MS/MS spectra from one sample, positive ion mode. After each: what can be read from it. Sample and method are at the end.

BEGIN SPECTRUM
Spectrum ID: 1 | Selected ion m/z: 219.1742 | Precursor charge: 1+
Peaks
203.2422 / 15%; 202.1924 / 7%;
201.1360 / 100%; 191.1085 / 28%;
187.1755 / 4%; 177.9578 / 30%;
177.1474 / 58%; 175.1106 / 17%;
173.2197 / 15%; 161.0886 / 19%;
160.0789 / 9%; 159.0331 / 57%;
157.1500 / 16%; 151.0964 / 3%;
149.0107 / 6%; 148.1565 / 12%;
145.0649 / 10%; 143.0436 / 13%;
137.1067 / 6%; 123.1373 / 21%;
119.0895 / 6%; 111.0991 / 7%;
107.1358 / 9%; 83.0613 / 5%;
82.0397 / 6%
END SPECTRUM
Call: Best ion formula, uncertain: C15H23O+. A better scan would help confirm this. Much of the strong signal is not assigned to this ion. Retention time: 876 s.

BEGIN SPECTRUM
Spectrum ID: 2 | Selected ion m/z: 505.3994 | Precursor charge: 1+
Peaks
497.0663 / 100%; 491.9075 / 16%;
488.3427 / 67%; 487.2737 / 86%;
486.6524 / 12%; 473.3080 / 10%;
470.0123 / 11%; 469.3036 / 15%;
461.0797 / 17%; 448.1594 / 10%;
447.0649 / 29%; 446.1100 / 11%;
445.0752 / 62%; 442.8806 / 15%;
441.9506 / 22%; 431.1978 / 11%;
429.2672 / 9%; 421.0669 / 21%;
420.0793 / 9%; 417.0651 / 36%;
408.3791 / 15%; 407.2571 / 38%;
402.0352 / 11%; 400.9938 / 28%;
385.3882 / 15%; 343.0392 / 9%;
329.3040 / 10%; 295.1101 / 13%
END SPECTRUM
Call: Best ion formula, uncertain: C30H53N2O4+. A better scan would help confirm this. Retention time: 881 s.

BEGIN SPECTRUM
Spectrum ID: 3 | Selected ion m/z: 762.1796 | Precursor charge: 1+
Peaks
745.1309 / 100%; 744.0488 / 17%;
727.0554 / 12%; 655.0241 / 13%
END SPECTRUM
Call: Likely siloxane background ion. A better scan would help confirm this. Retention time: 882 s.

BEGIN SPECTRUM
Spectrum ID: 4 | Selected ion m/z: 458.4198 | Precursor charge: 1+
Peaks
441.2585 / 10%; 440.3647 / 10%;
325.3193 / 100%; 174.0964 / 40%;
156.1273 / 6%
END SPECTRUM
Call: Best ion formula, uncertain: C27H56NO4+. A better scan would help confirm this. Retention time: 895 s.

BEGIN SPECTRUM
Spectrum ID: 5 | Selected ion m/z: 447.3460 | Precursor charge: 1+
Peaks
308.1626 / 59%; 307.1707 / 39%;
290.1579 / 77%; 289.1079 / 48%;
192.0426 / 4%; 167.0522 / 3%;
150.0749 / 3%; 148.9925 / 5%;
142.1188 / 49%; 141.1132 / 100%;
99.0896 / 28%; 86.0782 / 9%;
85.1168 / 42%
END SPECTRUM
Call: Best ion formula, uncertain: C28H47O4+. A better scan would help confirm this. Much of the strong signal is not assigned to this ion. Retention time: 898 s.

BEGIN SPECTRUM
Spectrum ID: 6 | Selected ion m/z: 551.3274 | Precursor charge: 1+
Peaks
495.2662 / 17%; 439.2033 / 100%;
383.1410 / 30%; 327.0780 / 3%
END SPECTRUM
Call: Tentatively bis(2,4-ditert-butylphenyl) phenyl phosphate, CC(C)(C)c1ccc(OP(=O)(Oc2ccccc2)Oc2ccc(C(C)(C)C)cc2C(C)(C)C)c(C(C)(C)C)c1 (C34H47O4P, [M+H]+). Retention time: 898 s.
Peak assignments: 383.1410 C22H24O4P+ | 439.2033 C26H32O4P+ | 495.2662 C30H40O4P+ loss of C4H8
Structure candidates for C34H47O4P [M+H]+, most likely first: bis(2,4-ditert-butylphenyl) phenyl phosphate, CC(C)(C)c1ccc(OP(=O)(Oc2ccccc2)Oc2ccc(C(C)(C)C)cc2C(C)(C)C)c(C(C)(C)C)c1 55% | other 45%

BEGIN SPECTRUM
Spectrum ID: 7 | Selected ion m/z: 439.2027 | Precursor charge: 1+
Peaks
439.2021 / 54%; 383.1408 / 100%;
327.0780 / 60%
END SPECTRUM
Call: C26H32O4P+; most likely C26H31O4P as [M+H]+. No structure assigned. Retention time: 903 s.
Peak assignments: 327.0780 C18H16O4P+ | 383.1408 C22H24O4P+ loss of C4H8 | 439.2021 C26H32O4P+ (precursor)
Structure candidates for C26H31O4P [M+H]+, most likely first: bis(4-tert-butylphenyl) phenyl phosphate, CC(C)(C)c1ccc(OP(=O)(Oc2ccccc2)Oc2ccc(C(C)(C)C)cc2)cc1 30% | bis(2-tert-butylphenyl) phenyl phosphate, CC(C)(C)c1ccccc1OP(=O)(Oc1ccccc1)Oc1ccccc1C(C)(C)C 12% | (2,4-ditert-butylphenyl) diphenyl phosphate, CC(C)(C)c1ccc(OP(=O)(Oc2ccccc2)Oc2ccccc2)c(C(C)(C)C)c1 3% | other 55%

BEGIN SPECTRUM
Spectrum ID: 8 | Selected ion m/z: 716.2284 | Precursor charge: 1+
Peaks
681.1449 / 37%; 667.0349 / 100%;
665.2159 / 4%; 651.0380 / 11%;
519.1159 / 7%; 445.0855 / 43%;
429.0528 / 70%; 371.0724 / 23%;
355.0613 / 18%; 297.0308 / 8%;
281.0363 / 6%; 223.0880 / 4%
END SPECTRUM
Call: Likely siloxane background ion. A better scan would help confirm this. Retention time: 905 s.

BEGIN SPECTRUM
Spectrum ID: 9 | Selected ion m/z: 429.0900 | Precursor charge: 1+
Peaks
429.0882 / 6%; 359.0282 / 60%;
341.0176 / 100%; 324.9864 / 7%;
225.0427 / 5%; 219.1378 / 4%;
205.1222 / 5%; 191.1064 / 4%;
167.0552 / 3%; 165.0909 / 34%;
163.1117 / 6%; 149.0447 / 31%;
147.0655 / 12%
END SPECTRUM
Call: Likely siloxane background ion. Retention time: 910 s.

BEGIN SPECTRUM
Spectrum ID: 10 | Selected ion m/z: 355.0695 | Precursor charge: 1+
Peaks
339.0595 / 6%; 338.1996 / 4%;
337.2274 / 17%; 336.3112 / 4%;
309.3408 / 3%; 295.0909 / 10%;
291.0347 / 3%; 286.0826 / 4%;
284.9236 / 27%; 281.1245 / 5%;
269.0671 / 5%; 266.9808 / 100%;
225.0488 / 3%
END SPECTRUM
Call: Likely siloxane background ion. A better scan would help confirm this. Retention time: 911 s.

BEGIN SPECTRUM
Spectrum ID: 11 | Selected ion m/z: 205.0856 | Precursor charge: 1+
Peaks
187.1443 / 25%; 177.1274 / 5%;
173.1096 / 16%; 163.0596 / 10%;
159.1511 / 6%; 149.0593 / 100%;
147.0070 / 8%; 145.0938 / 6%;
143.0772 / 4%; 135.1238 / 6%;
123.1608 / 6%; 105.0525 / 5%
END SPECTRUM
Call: Best ion formula, uncertain: C12H13O3+. Retention time: 912 s.
Peak assignments: 149.0593 C9H9O2+ loss of C3H4O

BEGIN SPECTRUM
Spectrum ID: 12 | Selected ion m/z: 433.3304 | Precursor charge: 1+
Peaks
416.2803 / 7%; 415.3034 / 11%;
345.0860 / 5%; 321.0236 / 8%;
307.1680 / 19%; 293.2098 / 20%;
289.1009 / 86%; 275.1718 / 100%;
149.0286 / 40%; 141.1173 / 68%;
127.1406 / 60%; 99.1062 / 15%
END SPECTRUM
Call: Best ion formula, uncertain: C27H45O4+. A better scan would help confirm this. Much of the strong signal is not assigned to this ion. Retention time: 914 s.

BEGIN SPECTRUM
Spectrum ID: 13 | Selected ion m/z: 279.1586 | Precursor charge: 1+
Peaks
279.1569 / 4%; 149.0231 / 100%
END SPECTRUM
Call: C16H23O4+; most likely C16H22O4 as [M+H]+. No structure assigned. Class: Benzene and substituted derivatives. Retention time: 919 s.
Peak assignments: 149.0231 C8H5O3+ | 279.1569 C16H23O4+ (precursor)
Structure candidates for C16H22O4 [M+H]+, most likely first: Dibutyl phthalate, CCCCOC(=O)c1ccccc1C(=O)OCCCC 30% | Diisobutyl phthalate, CC(C)COC(=O)c1ccccc1C(=O)OCC(C)C 5% | Octyl hydrogen phthalate, CCCCCCCCOC(=O)c1ccccc1C(=O)O 5% | other 60%

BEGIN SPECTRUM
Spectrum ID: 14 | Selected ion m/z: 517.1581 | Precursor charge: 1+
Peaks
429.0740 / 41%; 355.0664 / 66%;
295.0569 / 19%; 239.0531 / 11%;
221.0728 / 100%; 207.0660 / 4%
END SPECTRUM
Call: Likely siloxane background ion. A better scan would help confirm this. Retention time: 926 s.

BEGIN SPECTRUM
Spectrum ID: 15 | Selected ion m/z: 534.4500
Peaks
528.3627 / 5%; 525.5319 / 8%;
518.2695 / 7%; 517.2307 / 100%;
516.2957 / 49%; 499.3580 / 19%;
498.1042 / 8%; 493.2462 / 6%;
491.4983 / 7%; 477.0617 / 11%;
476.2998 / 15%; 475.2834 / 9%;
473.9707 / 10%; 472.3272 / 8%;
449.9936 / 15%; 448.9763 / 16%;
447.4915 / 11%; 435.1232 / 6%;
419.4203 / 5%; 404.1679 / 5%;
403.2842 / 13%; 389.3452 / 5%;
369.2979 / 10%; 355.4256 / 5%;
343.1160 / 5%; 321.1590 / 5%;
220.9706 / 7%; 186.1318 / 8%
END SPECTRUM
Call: Best ion formula, uncertain: C33H60NO4+. A better scan would help confirm this. Much of the strong signal is not assigned to this ion. Retention time: 928 s.

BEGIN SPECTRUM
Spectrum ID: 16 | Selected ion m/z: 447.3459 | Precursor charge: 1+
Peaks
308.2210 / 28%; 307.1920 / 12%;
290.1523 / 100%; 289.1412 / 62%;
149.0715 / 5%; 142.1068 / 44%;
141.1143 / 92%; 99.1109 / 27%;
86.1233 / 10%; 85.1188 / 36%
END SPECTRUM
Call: Best ion formula, uncertain: C28H47O4+. A better scan would help confirm this. Much of the strong signal is not assigned to this ion. Retention time: 930 s.

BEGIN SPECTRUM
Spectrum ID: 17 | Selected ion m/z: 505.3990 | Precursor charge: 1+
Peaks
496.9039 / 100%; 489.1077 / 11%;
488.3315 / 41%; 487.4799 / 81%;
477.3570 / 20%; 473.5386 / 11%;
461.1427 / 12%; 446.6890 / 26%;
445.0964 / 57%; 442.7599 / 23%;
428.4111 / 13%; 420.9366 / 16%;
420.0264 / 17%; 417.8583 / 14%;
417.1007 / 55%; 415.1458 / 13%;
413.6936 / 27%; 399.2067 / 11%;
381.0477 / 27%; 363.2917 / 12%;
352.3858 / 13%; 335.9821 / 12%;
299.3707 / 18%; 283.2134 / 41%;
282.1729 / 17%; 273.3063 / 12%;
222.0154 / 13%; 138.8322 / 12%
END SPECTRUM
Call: Best ion formula, uncertain: C30H53N2O4+. A better scan would help confirm this. Much of the strong signal is not assigned to this ion. Retention time: 930 s.

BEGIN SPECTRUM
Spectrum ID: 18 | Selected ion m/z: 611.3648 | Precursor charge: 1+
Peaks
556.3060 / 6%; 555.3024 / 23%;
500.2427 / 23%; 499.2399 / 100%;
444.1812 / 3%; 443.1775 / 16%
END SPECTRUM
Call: Best ion formula, uncertain: C40H52O3P+. Class: Benzene and substituted derivatives. Retention time: 938 s.
Peak assignments: 443.1775 C28H28O3P+ | 499.2399 C32H36O3P+ | 555.3024 C36H44O3P+ loss of C4H8
Structure candidates for C40H51O3P [M+H]+, most likely first: CC(C)(C)c1ccc(OP(Oc2ccc(-c3ccccc3)cc2)Oc2ccc(C(C)(C)C)cc2C(C)(C)C)c(C(C)(C)C)c1 (in silico) 10% | other 90%

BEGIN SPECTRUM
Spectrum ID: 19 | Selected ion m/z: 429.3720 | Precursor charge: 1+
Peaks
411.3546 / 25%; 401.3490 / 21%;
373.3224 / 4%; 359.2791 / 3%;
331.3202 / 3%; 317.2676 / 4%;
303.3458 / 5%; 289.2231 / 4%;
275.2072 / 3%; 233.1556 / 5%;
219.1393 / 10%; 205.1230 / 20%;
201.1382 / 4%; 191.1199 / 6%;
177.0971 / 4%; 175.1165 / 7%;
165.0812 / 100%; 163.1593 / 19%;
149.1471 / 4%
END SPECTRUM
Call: The ion is C29H49O2+. A better scan would help confirm this. Much of the strong signal is not assigned to this ion. Retention time: 945 s.

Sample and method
Organism or sample type: Homo sapiens
MS platform: LTQ Velos ETD
Sample metadata: material: cerebrospinal fluid; method: LC-MS/MS lipidomics, positive mode; clinical group: reference population, no known metabolic disease
Data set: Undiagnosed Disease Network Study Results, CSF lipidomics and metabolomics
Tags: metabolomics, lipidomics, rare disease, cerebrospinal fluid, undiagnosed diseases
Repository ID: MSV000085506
